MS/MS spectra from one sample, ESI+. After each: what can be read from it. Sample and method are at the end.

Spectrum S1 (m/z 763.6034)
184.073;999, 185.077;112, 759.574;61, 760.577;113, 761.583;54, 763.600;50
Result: Probably PC 34:0, C42H84NO8P, as [M+H]+. What was isolated is the M+1 isotope of that ion. (p = 0.75). Observed at 690 s.

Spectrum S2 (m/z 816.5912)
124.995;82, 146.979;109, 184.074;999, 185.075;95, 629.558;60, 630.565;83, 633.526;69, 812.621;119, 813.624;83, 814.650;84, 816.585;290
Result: Ion formula probably C46H84NNaO7P+. This scan alone may not settle the call. (p = 0.59). Observed at 695 s.

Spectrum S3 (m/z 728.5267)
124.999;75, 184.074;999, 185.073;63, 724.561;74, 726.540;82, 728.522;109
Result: Likely formula C40H74NO8P ([M+H]+, ion C40H75NO8P+). This scan alone may not settle the call. (p = 0.83). Observed at 695 s.

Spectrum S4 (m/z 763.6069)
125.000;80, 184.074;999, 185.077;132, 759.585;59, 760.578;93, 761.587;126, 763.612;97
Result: Tentatively the lipid PC 34:0 (C42H84NO8P, [M+H]+). What was isolated is the M+1 isotope of that ion. (p = 0.60). Observed at 697 s.

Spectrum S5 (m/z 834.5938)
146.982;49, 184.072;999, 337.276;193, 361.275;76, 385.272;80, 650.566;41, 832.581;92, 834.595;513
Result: Likely formula C48H84NO8P ([M+H]+, ion C48H85NO8P+). (p = 0.80). Observed at 699 s.
Peak assignments: 337.276 = C24H35N+• | 361.275 = C23H37O3+ | 834.595 = precursor

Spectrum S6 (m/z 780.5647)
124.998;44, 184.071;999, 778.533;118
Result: Ion formula probably C43H84KNO6P+. This ion alone may not settle the call. Observed at 701 s.

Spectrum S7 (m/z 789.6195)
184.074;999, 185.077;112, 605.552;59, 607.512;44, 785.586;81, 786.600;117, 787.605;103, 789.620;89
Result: Probably PC 36:1, C44H86NO8P, as [M+H]+. What was isolated is the M+1 isotope of that ion. (p = 0.83). Observed at 704 s.

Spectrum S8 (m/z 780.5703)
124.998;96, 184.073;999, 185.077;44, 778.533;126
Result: Ion formula probably C43H84KNO6P+. This ion alone may not settle the call. (p = 0.61). Observed at 707 s.

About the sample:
Organism: Homo sapiens
Mass spectrometer: maXis
Preparation in this study: Tissue sections extracted with ethyl acetate:methanol:water 2:2:1 (1 ml/g), dried, analysed by LC-MS/MS on a maXis high-resolution QTOF.
This injection: clinical group: cystic fibrosis; extract: ethyl acetate:methanol:water 2:2:1; material: lung tissue
Dataset: Cystic Fibrosis Human lung tissue
